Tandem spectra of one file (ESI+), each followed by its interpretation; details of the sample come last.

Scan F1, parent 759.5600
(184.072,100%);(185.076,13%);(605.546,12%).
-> Tentative formulas, best first: C41H80N2O8P+ 0.68. Top candidate: [M+H]+ of C41H79N2O8P. If C41H80N2O8P+: fragment formulas: 605.546 C39H73O4+, 184.072 C5H15NO4P+. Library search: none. Retention time: 1870 s.

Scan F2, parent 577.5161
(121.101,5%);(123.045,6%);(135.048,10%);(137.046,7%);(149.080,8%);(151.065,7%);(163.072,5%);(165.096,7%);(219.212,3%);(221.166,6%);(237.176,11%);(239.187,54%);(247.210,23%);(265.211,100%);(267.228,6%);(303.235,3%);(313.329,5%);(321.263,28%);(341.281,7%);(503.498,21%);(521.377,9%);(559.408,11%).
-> Ion formula C37H69O4+; adduct and structure open. This scan alone may not settle the call. Some main peaks are unassigned, so the spectrum may be mixed. Retention time: 1873 s.

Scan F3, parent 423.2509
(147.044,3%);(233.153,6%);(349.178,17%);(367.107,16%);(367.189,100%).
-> Losses from the precursor: C4H8 to 367.189. Tentative formulas, best first: C27H35O4+ 0.79. If C27H35O4+: assigned ions: 367.189 C23H27O4+, 349.178 C23H25O3+, 233.153 C15H21O2+. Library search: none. Retention time: 1875 s.

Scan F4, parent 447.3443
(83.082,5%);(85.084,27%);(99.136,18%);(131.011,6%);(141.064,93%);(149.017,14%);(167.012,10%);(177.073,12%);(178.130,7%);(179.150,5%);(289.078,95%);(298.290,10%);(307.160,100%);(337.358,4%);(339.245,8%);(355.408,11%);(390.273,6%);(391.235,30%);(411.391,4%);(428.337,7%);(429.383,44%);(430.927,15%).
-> Best ion formula, uncertain: C28H47O4+. Some main peaks are unassigned, so the spectrum may be mixed. Retention time: 1878 s.

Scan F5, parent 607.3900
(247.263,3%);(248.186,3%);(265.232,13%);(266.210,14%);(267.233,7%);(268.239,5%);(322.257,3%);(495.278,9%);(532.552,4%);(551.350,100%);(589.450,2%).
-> Best ion formula, uncertain: C38H56O4P+. This scan alone may not settle the call. Retention time: 1881 s.

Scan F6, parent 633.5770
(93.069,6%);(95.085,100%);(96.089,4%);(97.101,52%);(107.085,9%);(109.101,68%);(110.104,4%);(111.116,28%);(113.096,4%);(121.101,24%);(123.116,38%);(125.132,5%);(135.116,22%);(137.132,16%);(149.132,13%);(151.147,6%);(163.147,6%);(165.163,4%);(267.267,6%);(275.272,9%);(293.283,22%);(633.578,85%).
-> Best ion formula, uncertain: C41H77O4+. (p = 0.81). Retention time: 1893 s.
Peak formulas, by exact mass: 633.578 C41H77O4+ (precursor) | 293.283 C20H37O+ | 275.272 C20H35+ | 267.267 C18H35O+ | 163.147 C12H19+ | 151.147 C11H19+ | 149.132 C11H17+ | 137.132 C10H17+ | 135.116 C10H15+ | 125.132 C9H17+ | 123.116 C9H15+ | 121.101 C9H13+ | 111.116 C8H15+ | 109.101 C8H13+ | 107.085 C8H11+ | 97.101 C7H13+ | 95.085 C7H11+ | 93.069 C7H9+

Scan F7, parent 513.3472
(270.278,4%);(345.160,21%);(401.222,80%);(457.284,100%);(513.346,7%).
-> Best ion formula, uncertain: C32H50O3P+. (p = 0.72). Retention time: 1896 s.
Peak formulas, by exact mass: 513.346 C32H50O3P+ (precursor) | 457.284 C28H42O3P+ | 401.222 C24H34O3P+ | 345.160 C20H26O3P+
Chance of each structure for C32H49O3P [M+H]+: 0.12 CC(C)COp1oc2c(C(C)(C)C)cc(C(C)(C)C)cc2c2cc(C(C)(C)C)cc(C(C)(C)C)c2o1 | 0.08 CCCCOp1oc2c(C(C)(C)C)cc(C(C)(C)C)cc2c2cc(C(C)(C)C)cc(C(C)(C)C)c2o1 (in silico) | 0.04 CC(C)COp1oc2c(CC(C)C)cc(CC(C)C)cc2c2cc(CC(C)C)cc(CC(C)C)c2o1 | 0.76 not listed

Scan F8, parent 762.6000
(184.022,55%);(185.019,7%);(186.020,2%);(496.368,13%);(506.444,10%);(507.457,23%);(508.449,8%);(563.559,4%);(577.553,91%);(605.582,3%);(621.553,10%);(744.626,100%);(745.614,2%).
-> Ion formula C42H85NO8P+; adduct and structure open. This scan alone may not settle the call. Retention time: 1898 s.

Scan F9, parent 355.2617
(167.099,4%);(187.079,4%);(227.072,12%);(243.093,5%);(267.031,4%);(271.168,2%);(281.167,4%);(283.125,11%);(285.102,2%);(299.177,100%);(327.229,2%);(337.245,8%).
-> Best ion formula, uncertain: C24H35O2+. This scan alone may not settle the call. Some main peaks are unassigned, so the spectrum may be mixed. Retention time: 1899 s.

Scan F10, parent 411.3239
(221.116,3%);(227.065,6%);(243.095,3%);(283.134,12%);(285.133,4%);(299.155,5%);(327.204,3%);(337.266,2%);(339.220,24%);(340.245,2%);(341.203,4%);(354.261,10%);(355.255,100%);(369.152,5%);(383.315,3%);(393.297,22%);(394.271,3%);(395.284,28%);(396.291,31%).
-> Best ion formula, uncertain: C28H43O2+. This scan alone may not settle the call. Some main peaks are unassigned, so the spectrum may be mixed. Retention time: 1902 s.

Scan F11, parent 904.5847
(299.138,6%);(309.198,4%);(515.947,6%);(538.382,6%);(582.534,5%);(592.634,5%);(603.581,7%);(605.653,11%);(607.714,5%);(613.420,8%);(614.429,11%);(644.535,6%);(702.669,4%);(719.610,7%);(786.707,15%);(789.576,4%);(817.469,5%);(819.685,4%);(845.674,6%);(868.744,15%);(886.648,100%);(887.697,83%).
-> Best ion formula, uncertain: C47H87NO13P+. Some main peaks are unassigned, so the spectrum may be mixed. Retention time: 1908 s.

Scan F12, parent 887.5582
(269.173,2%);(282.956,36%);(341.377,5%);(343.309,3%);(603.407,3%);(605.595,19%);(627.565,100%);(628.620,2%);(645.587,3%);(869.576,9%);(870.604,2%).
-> Likely formula C45H85O13P ([M+Na]+, ion C45H85NaO13P+). Class: Glycerophospholipids. This scan alone may not settle the call. (p = 0.93). Retention time: 1910 s.
Peak formulas, by exact mass: 341.377 C23H49O+

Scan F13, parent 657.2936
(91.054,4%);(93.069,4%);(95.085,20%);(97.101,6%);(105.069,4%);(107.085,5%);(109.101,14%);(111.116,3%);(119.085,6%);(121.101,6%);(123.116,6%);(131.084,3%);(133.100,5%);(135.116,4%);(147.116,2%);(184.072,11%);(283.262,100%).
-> Tentative formulas, best first: C28H49O17+ 0.85. Top candidate: [M+H]+ of C28H48O17. If C28H49O17+: fragment formulas: 283.262 C18H35O2+, 135.116 C10H15+, 133.100 C10H13+, 123.116 C9H15+, 121.101 C9H13+, 119.085 C9H11+, 109.101 C8H13+, 107.085 C8H11+, 97.101 C7H13+, 95.085 C7H11+, 93.069 C7H9+, 91.054 C7H7+. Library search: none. Retention time: 1911 s.

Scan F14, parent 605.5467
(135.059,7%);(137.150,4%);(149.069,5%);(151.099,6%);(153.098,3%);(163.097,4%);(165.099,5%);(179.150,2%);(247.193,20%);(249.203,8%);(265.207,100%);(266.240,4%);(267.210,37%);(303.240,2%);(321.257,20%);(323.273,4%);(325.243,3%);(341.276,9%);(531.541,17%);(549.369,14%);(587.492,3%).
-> Ion formula C39H73O4+; adduct and structure open. This scan alone may not settle the call. Retention time: 1913 s.

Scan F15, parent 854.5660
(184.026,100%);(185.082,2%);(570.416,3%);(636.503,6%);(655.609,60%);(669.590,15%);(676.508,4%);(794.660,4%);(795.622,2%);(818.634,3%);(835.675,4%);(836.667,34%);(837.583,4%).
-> Best ion formula, uncertain: C50H81NO8P+. This scan alone may not settle the call. Retention time: 1915 s.

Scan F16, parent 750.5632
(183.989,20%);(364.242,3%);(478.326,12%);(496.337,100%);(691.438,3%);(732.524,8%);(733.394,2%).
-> A weak lead: PC 32:0;O, C40H80NO9P, [M+H]+. (p = 0.57). Retention time: 1918 s.
Peak formulas, by exact mass: 496.337 C24H51NO7P+ | 478.326 C24H49NO6P+

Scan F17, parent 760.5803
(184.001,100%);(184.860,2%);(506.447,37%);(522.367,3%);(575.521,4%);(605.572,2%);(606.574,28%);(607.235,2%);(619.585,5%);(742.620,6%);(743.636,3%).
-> Best ion formula, uncertain: C42H83NO8P+. Retention time: 1927 s.

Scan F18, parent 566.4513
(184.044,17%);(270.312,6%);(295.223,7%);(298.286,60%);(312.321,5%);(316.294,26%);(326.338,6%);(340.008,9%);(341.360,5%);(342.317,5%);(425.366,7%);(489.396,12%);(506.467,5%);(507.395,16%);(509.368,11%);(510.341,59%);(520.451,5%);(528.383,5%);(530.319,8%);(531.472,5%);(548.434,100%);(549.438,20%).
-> Ion formula C30H65NO6P+; adduct and structure open. This scan alone may not settle the call. Retention time: 1928 s.

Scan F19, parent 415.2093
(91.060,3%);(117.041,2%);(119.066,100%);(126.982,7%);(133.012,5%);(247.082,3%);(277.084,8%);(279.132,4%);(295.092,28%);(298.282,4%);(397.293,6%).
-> Best ion formula, uncertain: C24H31O6+. This scan alone may not settle the call. Some main peaks are unassigned, so the spectrum may be mixed. Retention time: 1929 s.

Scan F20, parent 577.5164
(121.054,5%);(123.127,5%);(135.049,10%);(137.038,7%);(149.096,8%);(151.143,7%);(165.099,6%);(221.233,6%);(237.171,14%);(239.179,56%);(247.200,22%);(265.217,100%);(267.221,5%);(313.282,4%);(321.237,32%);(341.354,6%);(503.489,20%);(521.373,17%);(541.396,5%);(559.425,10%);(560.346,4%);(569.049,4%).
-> Best ion formula, uncertain: C37H69O4+. Retention time: 1938 s.

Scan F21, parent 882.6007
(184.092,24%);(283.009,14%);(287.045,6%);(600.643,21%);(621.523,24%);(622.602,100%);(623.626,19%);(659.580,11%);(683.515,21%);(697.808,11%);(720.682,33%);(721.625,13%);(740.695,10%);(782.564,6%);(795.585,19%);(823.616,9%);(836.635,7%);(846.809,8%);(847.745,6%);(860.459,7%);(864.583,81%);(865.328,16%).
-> Best ion formula, uncertain: C45H89NO13P+. Another ion of the same compound would help confirm this. Retention time: 1942 s.

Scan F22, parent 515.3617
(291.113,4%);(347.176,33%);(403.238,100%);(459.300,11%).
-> [M+H]+ of C32H51O3P; a weak lead is Irgafos 38, CCOP(Oc1c(C)cc(C(C)(C)C)cc1C(C)(C)C)Oc1c(C)cc(C(C)(C)C)cc1C(C)(C)C or something close to it. (p = 0.52). Retention time: 1946 s.
Peak formulas, by exact mass: 459.300 C28H44O3P+ | 403.238 C24H36O3P+ | 347.176 C20H28O3P+
Chance of each structure for C32H51O3P [M+H]+: 0.21 Irgafos 38, CCOP(Oc1c(C)cc(C(C)(C)C)cc1C(C)(C)C)Oc1c(C)cc(C(C)(C)C)cc1C(C)(C)C | 0.07 CCCCOP(Oc1ccc(C(C)(C)C)cc1C(C)(C)C)Oc1ccc(C(C)(C)C)cc1C(C)(C)C (in silico) | 0.07 tert-butyl bis(2,4-ditert-butylphenyl) phosphite, CC(C)(C)OP(Oc1ccc(C(C)(C)C)cc1C(C)(C)C)Oc1ccc(C(C)(C)C)cc1C(C)(C)C | 0.65 not listed

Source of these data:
Organism: Homo sapiens
Instrument: LTQ Orbitrap Velos
Preparation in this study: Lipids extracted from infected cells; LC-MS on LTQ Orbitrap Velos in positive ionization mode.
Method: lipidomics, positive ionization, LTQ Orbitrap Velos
Material: cells
Treatment: icSARS-CoV infection
Strain: 2B4
Time: 48 h post-infection
Dose: MOI 5
Data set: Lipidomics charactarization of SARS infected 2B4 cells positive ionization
